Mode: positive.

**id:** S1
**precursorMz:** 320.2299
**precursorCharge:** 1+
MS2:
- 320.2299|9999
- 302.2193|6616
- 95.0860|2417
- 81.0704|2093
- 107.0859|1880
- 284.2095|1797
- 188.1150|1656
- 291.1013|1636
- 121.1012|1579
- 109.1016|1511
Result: Ion C20H31O3+, likely [M+H]+ of C20H30O3; structure open. What was isolated is the M+1 isotope of that ion. (p = 0.71). tR 6.0 min.

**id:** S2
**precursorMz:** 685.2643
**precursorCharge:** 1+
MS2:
- 147.0440|9999 [C9H7O2+]
- 137.0597|3772 [C8H9O2+]
- 74.0970|3271
- 379.1536|1887 [C23H23O5+]
- 148.0473|1141
- 119.0492|1097 [C8H7O+]
- 175.0754|794 [C11H11O2+]
- 380.1575|723
- 307.0969|501 [C19H15O4+]
- 225.0913|489 [C15H13O2+]
Result: Ion C39H41O11+, likely [M+H]+ of C39H40O11; structure open. (p = 0.83). tR 6.1 min.

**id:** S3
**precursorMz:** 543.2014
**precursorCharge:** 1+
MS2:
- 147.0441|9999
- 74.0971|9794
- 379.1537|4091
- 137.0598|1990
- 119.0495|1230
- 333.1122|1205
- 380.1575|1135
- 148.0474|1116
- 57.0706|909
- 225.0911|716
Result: By mass alone: 137.0598 C8H9O2+. tR 6.1 min.

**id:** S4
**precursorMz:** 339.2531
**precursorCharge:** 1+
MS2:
- 137.0597|9999 [C8H9O2+]
- 145.1013|1310
- 175.0755|1025 [C11H11O2+]
- 81.0704|962 [C6H9+]
- 95.0859|904 [C7H11+]
- 291.1017|889
- 74.0970|879
- 189.0909|871
- 119.0859|831 [C9H11+]
- 138.0633|828
Result: Ion C20H35O4+, likely [M+H]+ of C20H34O4; structure open. (p = 0.87). tR 6.1 min.

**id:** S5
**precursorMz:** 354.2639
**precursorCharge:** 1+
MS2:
- 137.0597|9999 [C8H9O2+]
- 74.0970|4824
- 151.0389|3647 [C8H7O3+]
- 211.1482|3047
- 283.2053|2319 [C20H27O+]
- 145.1013|2306
- 81.0704|2235 [C6H9+]
- 95.0860|2046 [C7H11+]
- 169.1011|1932 [C13H13+]
- 121.1014|1861
Result: Ion formula probably C20H36NO4+. (p = 0.83). tR 6.1 min.

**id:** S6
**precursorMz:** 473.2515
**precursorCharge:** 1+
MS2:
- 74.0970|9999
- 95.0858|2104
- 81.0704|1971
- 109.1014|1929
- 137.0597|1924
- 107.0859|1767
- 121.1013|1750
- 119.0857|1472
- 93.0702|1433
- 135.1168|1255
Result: By mass alone: 119.0857 C9H11+, 109.1014 C8H13+, 107.0859 C8H11+, 95.0858 C7H11+, 93.0702 C7H9+, 81.0704 C6H9+. tR 6.1 min.

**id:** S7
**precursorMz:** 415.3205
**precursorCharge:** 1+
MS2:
- 74.0970|9999
- 95.0859|3420 [C7H11+]
- 107.0859|2861 [C8H11+]
- 147.0441|2744 [C9H7O2+]
- 109.1015|2646 [C8H13+]
- 81.0704|2531 [C6H9+]
- 133.1010|2333
- 121.1012|2293
- 119.0859|2104 [C9H11+]
- 93.0701|1913 [C7H9+]
Result: Composition C27H43O3+; not identified further. (p = 0.98). tR 6.1 min.

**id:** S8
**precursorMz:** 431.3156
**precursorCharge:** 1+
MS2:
- 74.0970|9999
- 431.3131|4621 [C27H43O4+ precursor]
- 95.0860|2578 [C7H11+]
- 133.1013|2470
- 81.0705|2347 [C6H9+]
- 121.1015|2214
- 107.0860|2173 [C8H11+]
- 145.1014|1935
- 109.1015|1893 [C8H13+]
- 119.0859|1883 [C9H11+]
Result: Composition C27H43O4+; not identified further. (p = 0.96). tR 6.2 min.

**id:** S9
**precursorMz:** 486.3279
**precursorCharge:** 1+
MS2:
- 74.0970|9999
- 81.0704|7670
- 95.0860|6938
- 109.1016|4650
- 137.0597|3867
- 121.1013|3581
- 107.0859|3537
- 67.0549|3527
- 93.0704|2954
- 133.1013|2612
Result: Ion formula probably C30H45O5+. What was isolated is the M+1 isotope of that ion. (p = 0.70). tR 6.2 min.

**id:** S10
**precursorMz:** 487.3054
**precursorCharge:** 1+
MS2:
- 74.0970|9999
- 95.0860|6860 [C7H11+]
- 81.0704|6279 [C6H9+]
- 137.0597|4599 [C8H9O2+]
- 109.1015|4323 [C8H13+]
- 121.1013|3674
- 107.0858|3591 [C8H11+]
- 67.0548|3481 [C5H7+]
- 93.0704|2842 [C7H9+]
- 133.1014|2700
Result: Ion formula probably C29H43O6+. The call may need more than this one scan. (p = 0.64). tR 6.2 min.

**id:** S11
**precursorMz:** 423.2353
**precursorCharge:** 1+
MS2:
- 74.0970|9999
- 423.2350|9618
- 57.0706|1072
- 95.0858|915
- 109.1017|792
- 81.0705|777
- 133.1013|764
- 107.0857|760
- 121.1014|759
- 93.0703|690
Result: By mass alone: 109.1017 C8H13+, 107.0857 C8H11+, 95.0858 C7H11+, 93.0703 C7H9+. tR 6.2 min.

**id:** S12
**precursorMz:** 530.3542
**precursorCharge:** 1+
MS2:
- 74.0970|9999
- 103.0394|6552 [C4H7O3+]
- 89.0603|3938 [C4H9O2+]
- 85.1017|3371 [C6H13+]
- 95.0859|1515 [C7H11+]
- 57.0706|1409 [C4H9+]
- 81.0705|1376 [C6H9+]
- 107.0860|1146 [C8H11+]
- 121.1012|989
- 109.1016|959 [C8H13+]
Result: Composition C24H52NO11+; not identified further. Class: Carboxylic acids and derivatives. This scan alone may not settle the call. (p = 0.91). tR 6.2 min.

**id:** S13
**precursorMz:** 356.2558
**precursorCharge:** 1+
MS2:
- 98.9845|9999
- 74.0970|8051 [C4H12N+]
- 171.0415|4763 [C9H8NaO2+]
- 137.0596|3830 [C8H9O2+]
- 151.0390|1739
- 57.0705|1217 [C4H9+]
- 227.1040|1042 [C13H16NaO2+]
- 95.0858|798 [C7H11+]
- 81.0703|789 [C6H9+]
- 177.1636|762 [C13H21+]
Result: Ion formula probably C21H35NNaO2+. Another ion of the same compound would help confirm this. (p = 0.89). tR 6.2 min.

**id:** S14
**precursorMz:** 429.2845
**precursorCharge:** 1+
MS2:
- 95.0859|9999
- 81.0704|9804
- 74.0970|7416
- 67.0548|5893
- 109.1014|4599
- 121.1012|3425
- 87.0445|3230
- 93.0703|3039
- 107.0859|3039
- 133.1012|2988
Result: By mass alone: 109.1014 C8H13+, 107.0859 C8H11+, 95.0859 C7H11+, 93.0703 C7H9+, 87.0445 C4H7O2+, 81.0704 C6H9+, 74.0970 C4H12N+. tR 6.2 min.

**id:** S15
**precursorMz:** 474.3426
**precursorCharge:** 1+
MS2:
- 74.0970|9999 [C4H12N+]
- 221.0421|2673
- 159.0418|1224
- 137.0595|1189 [C8H9O2+]
- 57.0706|1077 [C4H9+]
- 279.2287|1015
- 95.0859|953 [C7H11+]
- 107.0859|875 [C8H11+]
- 81.0704|826 [C6H9+]
- 133.1013|782
Result: Ion formula probably C25H48NO7+. Another ion of the same compound would help confirm this. (p = 0.74). tR 6.2 min.

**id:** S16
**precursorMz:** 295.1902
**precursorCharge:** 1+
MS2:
- 295.1904|9999 [C17H27O4+ precursor]
- 277.0857|6274
- 109.1014|2134 [C8H13+]
- 145.1012|1820
- 153.0546|1728 [C8H9O3+]
- 125.0599|1710 [C7H9O2+]
- 251.1791|1649
- 278.0890|1306
- 95.0859|1100 [C7H11+]
- 195.1175|969 [C15H15+]
Result: Ion formula probably C17H27O4+. (p = 0.89). tR 6.2 min.
Candidates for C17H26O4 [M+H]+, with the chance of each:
Phytuberin, CC(=O)OC(C)(C)C1CCC2(C)COC3(C)C=COC23C1 14%
not listed 86%

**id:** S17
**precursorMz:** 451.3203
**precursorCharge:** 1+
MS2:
- 74.0970|9999
- 95.0860|2614 [C7H11+]
- 107.0858|2446 [C8H11+]
- 109.1015|2374 [C8H13+]
- 121.1014|2367
- 145.1011|2312
- 159.1169|2285
- 133.1012|2239
- 119.0857|2182 [C9H11+]
- 147.1169|2042
Result: Composition C30H43O3+; not identified further. (p = 0.99). tR 6.2 min.

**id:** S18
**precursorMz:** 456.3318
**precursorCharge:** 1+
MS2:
- 74.0970|9999
- 95.0859|1538 [C7H11+]
- 229.1585|1446 [C16H21O+]
- 81.0704|1393 [C6H9+]
- 269.1895|1322
- 109.1013|1205 [C8H13+]
- 147.0804|1205 [C10H11O+]
- 57.0705|1099 [C4H9+]
- 289.1794|1079
- 107.0857|1062 [C8H11+]
Result: Ion formula probably C25H46NO6+. (p = 0.76). tR 6.2 min.

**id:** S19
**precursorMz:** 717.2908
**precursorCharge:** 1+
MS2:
- 219.1014|9999 [C13H15O3+]
- 137.0597|9403 [C8H9O2+]
- 74.0970|6088
- 189.0909|3791 [C12H13O2+]
- 175.0752|3008 [C11H11O2+]
- 187.0754|1714 [C12H11O2+]
- 220.1049|1537
- 147.0440|1367 [C9H7O2+]
- 151.0386|1263 [C8H7O3+]
- 201.0908|1256 [C13H13O2+]
Result: Ion C40H45O12+, likely [M+H]+ of C40H44O12; structure open. (p = 0.79). tR 6.2 min.

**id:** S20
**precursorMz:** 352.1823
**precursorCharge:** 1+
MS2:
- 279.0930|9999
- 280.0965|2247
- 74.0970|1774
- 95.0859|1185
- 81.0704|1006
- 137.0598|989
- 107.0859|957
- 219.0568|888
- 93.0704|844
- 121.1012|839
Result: By mass alone: 137.0598 C8H9O2+, 107.0859 C8H11+, 95.0859 C7H11+, 93.0704 C7H9+, 81.0704 C6H9+, 74.0970 C4H12N+. tR 6.2 min.

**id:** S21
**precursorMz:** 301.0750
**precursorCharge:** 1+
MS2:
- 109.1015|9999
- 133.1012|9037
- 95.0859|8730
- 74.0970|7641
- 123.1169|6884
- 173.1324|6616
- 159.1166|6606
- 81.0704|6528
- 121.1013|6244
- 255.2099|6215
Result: Ion formula probably C18H15NaOP+. Another ion of the same compound would help confirm this. tR 6.2 min.

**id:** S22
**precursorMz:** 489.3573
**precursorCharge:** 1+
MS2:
- 74.0970|9999
- 137.0597|4223 [C8H9O2+]
- 95.0859|3725 [C7H11+]
- 107.0858|3537 [C8H11+]
- 121.1013|3288
- 205.1587|3064 [C14H21O+]
- 119.0857|2937 [C9H11+]
- 109.1015|2890 [C8H13+]
- 133.1013|2829
- 81.0704|2632 [C6H9+]
Result: Composition C30H49O5+; not identified further. Class: Prenol lipids. (p = 1.00). tR 6.3 min.

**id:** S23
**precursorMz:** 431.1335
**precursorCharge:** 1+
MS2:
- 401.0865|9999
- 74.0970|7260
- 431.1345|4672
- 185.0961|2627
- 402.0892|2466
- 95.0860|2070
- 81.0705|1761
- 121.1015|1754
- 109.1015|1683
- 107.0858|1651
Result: By mass alone: 109.1015 C8H13+, 107.0858 C8H11+, 95.0860 C7H11+. tR 6.3 min.

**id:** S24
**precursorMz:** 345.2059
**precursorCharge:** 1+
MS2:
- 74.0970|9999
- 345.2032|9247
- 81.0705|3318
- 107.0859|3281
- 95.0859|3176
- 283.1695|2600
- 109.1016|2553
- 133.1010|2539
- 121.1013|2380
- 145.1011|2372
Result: By mass alone: 109.1016 C8H13+, 107.0859 C8H11+, 95.0859 C7H11+. tR 6.3 min.

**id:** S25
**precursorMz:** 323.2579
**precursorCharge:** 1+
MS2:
- 291.1013|9999
- 167.1066|5131 [C10H15O2+]
- 137.0597|4643 [C8H9O2+]
- 95.0859|3964 [C7H11+]
- 263.1066|3935
- 81.0704|3891 [C6H9+]
- 292.1058|3720
- 231.0800|3388
- 69.0705|3254 [C5H9+]
- 107.0858|3249 [C8H11+]
Result: Ion C20H35O3+, likely [M+H]+ of C20H34O3; structure open. (p = 0.80). tR 6.3 min.

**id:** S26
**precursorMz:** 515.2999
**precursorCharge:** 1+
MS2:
- 74.0970|9999
- 107.0860|2041 [C8H11+]
- 95.0860|1986 [C7H11+]
- 515.2986|1961 [C30H43O7+ precursor]
- 109.1014|1941 [C8H13+]
- 121.1015|1742
- 133.1012|1737
- 137.0596|1722 [C8H9O2+]
- 93.0703|1694 [C7H9+]
- 119.0856|1573 [C9H11+]
Result: Ion formula probably C30H43O7+. (p = 0.82). tR 6.3 min.

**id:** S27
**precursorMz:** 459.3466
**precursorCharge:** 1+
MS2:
- 459.3463|9999 [C29H47O4+ precursor]
- 441.3369|9130 [C29H45O3+]
- 74.0970|6074
- 95.0859|6025 [C7H11+]
- 135.1169|5966
- 207.1741|5917 [C14H23O+]
- 133.1012|4990
- 189.1636|4931 [C14H21+]
- 109.1015|4895 [C8H13+]
- 147.1168|4895
Result: Ion C29H47O4+, likely [M+H]+ of C29H46O4; structure open. (p = 0.86). tR 6.3 min.
Candidates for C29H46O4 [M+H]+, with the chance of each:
Platanic acid, CC(=O)C1CCC2(C(=O)O)CCC3(C)C(CCC4C5(C)CCC(O)C(C)(C)C5CCC43C)C12 21%
CC1(CO)CCC2(O)C(=O)CC3(C)C(=CCC4C5(C)CCC(O)C(C)(C)C5CCC43C)C2C1 (in silico) 4%
not listed 75%

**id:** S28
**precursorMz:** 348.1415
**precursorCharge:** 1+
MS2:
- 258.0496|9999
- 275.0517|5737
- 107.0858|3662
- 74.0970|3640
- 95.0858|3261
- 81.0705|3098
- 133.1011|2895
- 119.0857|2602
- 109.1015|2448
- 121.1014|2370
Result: By mass alone: 119.0857 C9H11+, 109.1015 C8H13+, 107.0858 C8H11+, 95.0858 C7H11+, 81.0705 C6H9+. tR 6.4 min.

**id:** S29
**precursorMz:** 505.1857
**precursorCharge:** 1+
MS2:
- 74.0970|9999
- 137.0597|9301 [C8H9O2+]
- 95.0859|1756 [C7H11+]
- 107.0859|1728 [C8H11+]
- 147.0441|1448 [C9H7O2+]
- 93.0703|1329 [C7H9+]
- 121.1013|1285
- 81.0703|1250 [C6H9+]
- 119.0858|1234 [C9H11+]
- 109.1015|1185 [C8H13+]
Result: Ion formula probably C29H29O8+. Another ion of the same compound would help confirm this. (p = 0.88). tR 6.4 min.

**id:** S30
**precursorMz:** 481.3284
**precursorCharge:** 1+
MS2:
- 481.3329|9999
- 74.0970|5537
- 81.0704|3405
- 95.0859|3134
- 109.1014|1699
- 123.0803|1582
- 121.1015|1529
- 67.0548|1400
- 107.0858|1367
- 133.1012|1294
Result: By mass alone: 123.0803 C8H11O+, 109.1014 C8H13+, 107.0858 C8H11+, 95.0859 C7H11+, 81.0704 C6H9+. tR 6.4 min.

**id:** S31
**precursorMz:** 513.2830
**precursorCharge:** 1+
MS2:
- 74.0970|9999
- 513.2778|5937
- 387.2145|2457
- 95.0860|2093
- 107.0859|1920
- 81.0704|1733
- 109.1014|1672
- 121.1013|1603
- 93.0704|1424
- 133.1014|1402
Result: By mass alone: 109.1014 C8H13+, 107.0859 C8H11+, 95.0860 C7H11+, 93.0704 C7H9+, 81.0704 C6H9+. tR 6.4 min.

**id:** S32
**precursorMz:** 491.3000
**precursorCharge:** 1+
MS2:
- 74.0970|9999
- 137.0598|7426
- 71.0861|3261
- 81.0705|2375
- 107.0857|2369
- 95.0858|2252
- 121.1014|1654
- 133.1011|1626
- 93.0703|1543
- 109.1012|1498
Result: By mass alone: 137.0598 C8H9O2+, 109.1012 C8H13+, 107.0857 C8H11+, 95.0858 C7H11+, 93.0703 C7H9+. tR 6.4 min.

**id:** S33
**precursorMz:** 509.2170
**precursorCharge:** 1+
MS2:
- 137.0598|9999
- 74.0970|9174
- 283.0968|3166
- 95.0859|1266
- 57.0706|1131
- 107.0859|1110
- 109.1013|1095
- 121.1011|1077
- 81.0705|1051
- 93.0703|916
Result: By mass alone: 137.0598 C8H9O2+, 109.1013 C8H13+, 107.0859 C8H11+, 95.0859 C7H11+, 93.0703 C7H9+, 81.0705 C6H9+. tR 6.4 min.

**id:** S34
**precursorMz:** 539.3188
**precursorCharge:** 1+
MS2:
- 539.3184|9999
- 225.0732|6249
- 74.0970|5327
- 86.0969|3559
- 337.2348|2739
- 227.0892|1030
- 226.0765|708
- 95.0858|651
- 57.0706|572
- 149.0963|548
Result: By mass alone: 95.0858 C7H11+, 86.0969 C5H12N+. Often a marker: 86.0969 (leucine or isoleucine immonium); isomers are possible. tR 6.5 min.

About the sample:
Source given for the study: environmental samples
Instrument: Q Exactive HF
Preparation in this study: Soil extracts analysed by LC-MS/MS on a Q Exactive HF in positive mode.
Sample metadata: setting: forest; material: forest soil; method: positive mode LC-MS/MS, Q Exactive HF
Project: Tuebingen Forest Soil Meta-Metabolome
